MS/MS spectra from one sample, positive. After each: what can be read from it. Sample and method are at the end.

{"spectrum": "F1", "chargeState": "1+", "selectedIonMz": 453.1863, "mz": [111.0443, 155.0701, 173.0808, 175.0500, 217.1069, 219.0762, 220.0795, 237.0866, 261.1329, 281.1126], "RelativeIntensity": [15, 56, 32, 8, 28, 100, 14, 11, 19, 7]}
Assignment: Candidate ion formulas, none certain: C25H29N2O4S+ (score 0.23, explains 100%). RT = 4.0 min

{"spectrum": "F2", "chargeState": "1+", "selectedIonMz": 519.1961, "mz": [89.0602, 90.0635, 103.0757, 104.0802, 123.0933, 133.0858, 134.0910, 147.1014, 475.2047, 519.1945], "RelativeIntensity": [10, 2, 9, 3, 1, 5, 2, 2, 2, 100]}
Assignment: Precursor loses CO2 to 475.2047. Small ions: 123.0933 C7H11N2+, 89.0602 C4H9O2+. RT = 3.9 min

{"spectrum": "F3", "chargeState": "1+", "selectedIonMz": 321.2283, "mz": [75.1003, 100.0760, 103.0757, 111.0456, 155.0702, 173.0809, 217.1068, 248.1391, 249.1423, 321.2281], "RelativeIntensity": [35, 31, 8, 8, 13, 17, 27, 72, 14, 100], "ion": ["", "C5H10NO+", "C5H11O2+", "C6H7O2+", "", "", "", "C13H18N3O2+", "", "C17H29N4O2+ (precursor)"]}
Assignment: Tentatively CCN(CC)C(=O)Nc1ccc(C)c(NC(=O)N(CC)CC)c1 or a related isomer (C17H28N4O2, [M+H]+). RT = 3.9 min.
Ranked candidates for C17H28N4O2 [M+H]+: 0.31 CCN(CC)C(=O)Nc1ccc(C)c(NC(=O)N(CC)CC)c1 | 0.04 CCN(CC)C(=O)Nc1cccc(NC(=O)N(CC)CC)c1C | 0.65 none of these

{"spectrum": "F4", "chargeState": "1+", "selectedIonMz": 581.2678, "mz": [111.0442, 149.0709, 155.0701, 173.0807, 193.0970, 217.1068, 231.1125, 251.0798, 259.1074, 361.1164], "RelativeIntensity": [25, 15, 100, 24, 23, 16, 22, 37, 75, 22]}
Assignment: Candidate ion formulas, none certain: C35H37N2O6+ (score 0.13, explains 97%); C28H41N2O11+ (score 0.11, explains 97%). RT = 3.9 min

{"spectrum": "F5", "chargeState": "1+", "selectedIonMz": 551.2850, "mz": [111.0443, 155.0701, 173.0809, 201.0757, 217.1105, 247.0811, 261.1336, 273.0966, 274.1003, 551.2824], "RelativeIntensity": [5, 6, 2, 3, 3, 2, 2, 15, 2, 100], "ion": ["C6H7O2+", "", "", "C9H13O5+", "", "C10H15O7+", "C12H21O6+", "C12H17O7+", "", "C24H48KO11+ (precursor)"]}
Assignment: C24H48KO11+; most likely C24H48O11 as [M+K]+. No structure assigned. This ion alone may not settle the call. RT = 3.9 min

{"spectrum": "F6", "chargeState": "1+", "selectedIonMz": 618.4052, "mz": [87.0445, 89.0601, 103.0756, 104.0789, 117.0911, 133.0859, 147.1014, 618.4052], "RelativeIntensity": [8, 20, 100, 5, 9, 10, 27, 9], "ion": ["C4H7O2+", "C4H9O2+", "C5H11O2+", "", "C6H13O2+", "", "C7H15O3+", "C28H60NO13+ (precursor)"]}
Assignment: [M+NH4]+ of C28H56O13; best candidate, uncertain: C=CCOCCOCCOCCOCCOCCOCCOCCOCCOCCOCCOCCOCCOC. RT = 3.9 min.
Ranked candidates for C28H56O13 [M+NH4]+: 0.57 C=CCOCCOCCOCCOCCOCCOCCOCCOCCOCCOCCOCCOCCOC | 0.05 COCCOCCOCCOCCOCCOCCOCCOCCOCCOCCOCCOC1CCCCO1 | 0.03 C=COCCCOCCOCCOCCOCCOCCOCCOCCOCCOCCOCCOCCOC | 0.35 none of these

{"spectrum": "F7", "chargeState": "1+", "selectedIonMz": 595.3093, "mz": [89.0610, 103.0767, 123.0933, 149.0713, 155.0722, 173.0813, 539.3156, 595.3086], "RelativeIntensity": [1, 1, 1, 2, 1, 1, 1, 100], "ion": ["C4H9O2+", "C5H11O2+", "", "C8H14K+", "", "", "", "C26H52KO12+ (precursor)"]}
Assignment: C26H52KO12+; most likely C26H52O12 as [M+K]+. No structure assigned. This ion alone may not settle the call. RT = 3.9 min

{"spectrum": "F8", "chargeState": "1+", "selectedIonMz": 429.2694, "mz": [87.0445, 89.0602, 90.0634, 103.0757, 104.0790, 117.0912, 133.0859, 147.1014, 177.1119, 253.1642], "RelativeIntensity": [7, 91, 5, 100, 7, 3, 50, 29, 9, 7], "ion": ["C4H7O2+", "C4H9O2+", "", "C5H11O2+ from *CCOCCOC", "", "", "", "C7H15O3+ from *CCOCCOCCOC", "C8H17O4+", "C11H25O6+"]}
Assignment: [M+H]+ of C19H40O10, probably nonaethylene glycol monomethyl ether, COCCOCCOCCOCCOCCOCCOCCOCCOCCO. RT = 3.9 min.
Ranked candidates for C19H40O10 [M+H]+: 0.76 nonaethylene glycol monomethyl ether, COCCOCCOCCOCCOCCOCCOCCOCCOCCO | 0.24 none of these

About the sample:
Sample origin: Homo sapiens
Acquired on: Q Exactive
Preparation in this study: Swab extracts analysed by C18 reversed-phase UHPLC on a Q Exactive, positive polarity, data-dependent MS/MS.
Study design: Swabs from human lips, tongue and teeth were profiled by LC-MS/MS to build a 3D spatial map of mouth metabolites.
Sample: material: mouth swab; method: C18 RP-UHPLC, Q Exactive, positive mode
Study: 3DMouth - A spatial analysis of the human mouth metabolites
Tags: Human, Swab, Mouth, Teeth
